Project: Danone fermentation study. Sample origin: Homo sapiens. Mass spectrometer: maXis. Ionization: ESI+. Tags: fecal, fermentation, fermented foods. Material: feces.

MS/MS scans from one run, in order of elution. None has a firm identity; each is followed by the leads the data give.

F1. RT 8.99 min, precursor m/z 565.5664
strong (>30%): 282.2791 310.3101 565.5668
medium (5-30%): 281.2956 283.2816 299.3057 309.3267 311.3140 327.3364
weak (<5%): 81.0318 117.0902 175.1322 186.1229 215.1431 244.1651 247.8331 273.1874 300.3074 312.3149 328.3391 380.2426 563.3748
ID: Likely N-[2-(hexadecanoylamino)ethyl]octadecanamide, CCCCCCCCCCCCCCCCCC(=O)NCCNC(=O)CCCCCCCCCCCCCCC or a close isomer (C36H72N2O2, [M+H]+).
Ranked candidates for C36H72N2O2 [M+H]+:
N-[2-(hexadecanoylamino)ethyl]octadecanamide, CCCCCCCCCCCCCCCCCC(=O)NCCNC(=O)CCCCCCCCCCCCCCC: 72%
something else: 28%

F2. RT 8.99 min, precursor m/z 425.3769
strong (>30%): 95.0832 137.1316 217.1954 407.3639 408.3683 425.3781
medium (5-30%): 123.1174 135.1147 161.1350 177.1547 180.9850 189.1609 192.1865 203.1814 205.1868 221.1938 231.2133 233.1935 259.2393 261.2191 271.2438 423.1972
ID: Ion formula C30H49O+; adduct and structure open.

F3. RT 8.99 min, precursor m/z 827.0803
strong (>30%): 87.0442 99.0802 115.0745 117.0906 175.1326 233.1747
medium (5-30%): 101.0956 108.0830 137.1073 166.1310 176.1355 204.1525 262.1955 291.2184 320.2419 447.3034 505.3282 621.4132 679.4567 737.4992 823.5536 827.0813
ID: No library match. No formula scored well. Low-mass fragments fit 137.1073 C8H13N2+, 87.0442 C4H7O2+.

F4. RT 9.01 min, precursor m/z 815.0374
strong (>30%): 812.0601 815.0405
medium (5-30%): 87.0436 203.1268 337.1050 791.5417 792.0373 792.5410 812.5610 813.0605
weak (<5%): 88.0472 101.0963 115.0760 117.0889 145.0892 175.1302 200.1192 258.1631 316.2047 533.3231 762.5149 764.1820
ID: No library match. No formula scored well. Low-mass fragments fit 115.0760 C6H11O2+, 101.0963 C6H13O+, 87.0436 C4H7O2+.

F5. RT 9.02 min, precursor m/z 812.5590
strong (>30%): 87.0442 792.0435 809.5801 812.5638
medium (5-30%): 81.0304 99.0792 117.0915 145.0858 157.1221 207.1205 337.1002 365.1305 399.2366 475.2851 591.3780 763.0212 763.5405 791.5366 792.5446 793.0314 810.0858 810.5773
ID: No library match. No formula scored well. Low-mass fragments fit 117.0915 C6H13O2+, 87.0442 C4H7O2+.

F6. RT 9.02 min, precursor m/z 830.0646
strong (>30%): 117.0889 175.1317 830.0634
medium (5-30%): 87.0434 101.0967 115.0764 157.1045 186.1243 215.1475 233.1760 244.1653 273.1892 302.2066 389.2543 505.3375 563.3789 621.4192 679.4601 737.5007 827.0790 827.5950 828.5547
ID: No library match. No formula scored well. Low-mass fragments fit 101.0967 C6H13O+, 87.0434 C4H7O2+.

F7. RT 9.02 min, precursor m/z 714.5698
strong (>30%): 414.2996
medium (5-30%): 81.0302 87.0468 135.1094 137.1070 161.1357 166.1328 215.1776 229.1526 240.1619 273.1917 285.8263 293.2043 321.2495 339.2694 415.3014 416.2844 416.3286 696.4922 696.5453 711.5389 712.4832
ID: Best ion formula, uncertain: C44H76NO6+. This scan alone may not settle the call.

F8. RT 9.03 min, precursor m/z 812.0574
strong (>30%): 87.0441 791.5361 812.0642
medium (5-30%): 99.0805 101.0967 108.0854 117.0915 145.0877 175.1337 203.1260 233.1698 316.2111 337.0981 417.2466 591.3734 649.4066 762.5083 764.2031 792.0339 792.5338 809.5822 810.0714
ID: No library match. No formula scored well. Low-mass fragments fit 117.0915 C6H13O2+, 99.0805 C6H11O+, 87.0441 C4H7O2+.

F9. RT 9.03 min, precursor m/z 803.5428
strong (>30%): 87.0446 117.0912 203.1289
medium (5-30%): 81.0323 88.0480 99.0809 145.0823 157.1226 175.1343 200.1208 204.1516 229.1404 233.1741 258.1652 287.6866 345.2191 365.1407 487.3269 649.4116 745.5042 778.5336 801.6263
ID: Best ion formula, uncertain: C48H76NaO8+. This scan alone may not settle the call.

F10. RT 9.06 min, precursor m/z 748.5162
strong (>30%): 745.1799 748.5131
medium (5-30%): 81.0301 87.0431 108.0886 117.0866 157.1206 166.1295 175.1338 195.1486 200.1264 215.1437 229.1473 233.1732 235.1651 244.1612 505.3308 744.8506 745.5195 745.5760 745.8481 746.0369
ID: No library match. No formula scored well. Low-mass fragments fit 87.0431 C4H7O2+.

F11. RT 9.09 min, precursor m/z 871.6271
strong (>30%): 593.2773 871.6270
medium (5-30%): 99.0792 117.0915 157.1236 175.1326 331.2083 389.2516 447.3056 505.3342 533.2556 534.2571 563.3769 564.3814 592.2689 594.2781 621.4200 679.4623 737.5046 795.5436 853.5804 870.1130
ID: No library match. No formula scored well. Low-mass fragments fit 117.0915 C6H13O2+.

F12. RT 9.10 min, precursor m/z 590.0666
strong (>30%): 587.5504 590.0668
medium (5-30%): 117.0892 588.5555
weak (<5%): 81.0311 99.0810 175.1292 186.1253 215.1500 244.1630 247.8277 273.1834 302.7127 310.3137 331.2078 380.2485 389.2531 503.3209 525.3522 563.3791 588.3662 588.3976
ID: Reads as inorganic or metal-containing ion.

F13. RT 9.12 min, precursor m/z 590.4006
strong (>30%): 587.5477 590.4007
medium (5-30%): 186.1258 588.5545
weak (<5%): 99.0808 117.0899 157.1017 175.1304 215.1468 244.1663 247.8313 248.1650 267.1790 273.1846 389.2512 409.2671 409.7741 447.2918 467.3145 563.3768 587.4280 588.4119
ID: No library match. No formula scored well. Low-mass fragments fit 157.1017 C12H13+, 99.0808 C6H11O+.

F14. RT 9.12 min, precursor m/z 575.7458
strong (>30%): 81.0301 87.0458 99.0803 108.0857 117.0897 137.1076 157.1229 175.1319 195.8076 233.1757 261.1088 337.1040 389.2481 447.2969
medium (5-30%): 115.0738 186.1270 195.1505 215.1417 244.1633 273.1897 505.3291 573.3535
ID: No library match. No formula scored well. Low-mass fragments fit 157.1229 C9H17O2+, 137.1076 C8H13N2+.

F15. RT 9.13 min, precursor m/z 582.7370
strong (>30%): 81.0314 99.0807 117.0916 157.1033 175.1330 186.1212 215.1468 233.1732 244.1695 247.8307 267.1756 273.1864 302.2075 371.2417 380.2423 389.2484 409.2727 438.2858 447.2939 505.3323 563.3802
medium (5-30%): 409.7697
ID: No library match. No formula scored well. Low-mass fragments fit 117.0916 C6H13O2+, 99.0807 C6H11O+.

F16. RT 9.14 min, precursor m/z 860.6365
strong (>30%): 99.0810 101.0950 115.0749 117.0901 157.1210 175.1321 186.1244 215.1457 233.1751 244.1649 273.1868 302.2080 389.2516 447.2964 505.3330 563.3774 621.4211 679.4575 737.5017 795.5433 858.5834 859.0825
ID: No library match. No formula scored well. Low-mass fragments fit 99.0810 C6H11O+.

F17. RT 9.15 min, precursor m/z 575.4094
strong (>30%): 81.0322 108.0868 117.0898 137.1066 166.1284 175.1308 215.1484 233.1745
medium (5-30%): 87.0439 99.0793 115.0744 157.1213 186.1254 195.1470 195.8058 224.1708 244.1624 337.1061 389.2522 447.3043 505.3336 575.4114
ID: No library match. No formula scored well. Low-mass fragments fit 137.1066 C8H13N2+, 87.0439 C4H7O2+.

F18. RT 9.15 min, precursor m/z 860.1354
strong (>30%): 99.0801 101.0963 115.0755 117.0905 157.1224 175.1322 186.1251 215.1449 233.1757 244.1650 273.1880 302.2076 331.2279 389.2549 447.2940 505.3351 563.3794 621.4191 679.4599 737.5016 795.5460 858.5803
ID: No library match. No formula scored well. Low-mass fragments fit 157.1224 C9H17O2+, 115.0755 C6H11O2+, 101.0963 C6H13O+.

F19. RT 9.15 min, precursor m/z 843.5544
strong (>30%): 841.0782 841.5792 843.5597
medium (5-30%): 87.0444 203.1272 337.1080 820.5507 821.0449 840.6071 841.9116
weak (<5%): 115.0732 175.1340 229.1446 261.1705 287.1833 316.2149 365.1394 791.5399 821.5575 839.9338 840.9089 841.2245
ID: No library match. No formula scored well. Low-mass fragments fit 87.0444 C4H7O2+.

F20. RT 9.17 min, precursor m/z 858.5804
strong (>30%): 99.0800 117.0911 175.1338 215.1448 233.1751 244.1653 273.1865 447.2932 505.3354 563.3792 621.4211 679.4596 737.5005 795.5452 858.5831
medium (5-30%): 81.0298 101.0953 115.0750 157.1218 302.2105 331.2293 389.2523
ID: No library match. No formula scored well. Low-mass fragments fit 117.0911 C6H13O2+.

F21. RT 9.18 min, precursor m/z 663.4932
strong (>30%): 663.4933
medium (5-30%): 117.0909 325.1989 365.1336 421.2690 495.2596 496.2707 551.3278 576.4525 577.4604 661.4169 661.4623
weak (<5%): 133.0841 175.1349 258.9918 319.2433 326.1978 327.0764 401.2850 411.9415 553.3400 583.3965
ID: Best ion formula, uncertain: C36H68N2NaO7+. This scan alone may not settle the call.

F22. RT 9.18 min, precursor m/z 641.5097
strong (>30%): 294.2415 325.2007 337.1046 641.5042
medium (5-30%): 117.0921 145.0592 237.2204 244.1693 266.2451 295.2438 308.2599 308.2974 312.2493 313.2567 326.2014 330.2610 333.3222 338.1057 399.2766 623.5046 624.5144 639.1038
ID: Ion formula C36H69N2O7+; adduct and structure open. This scan alone may not settle the call.
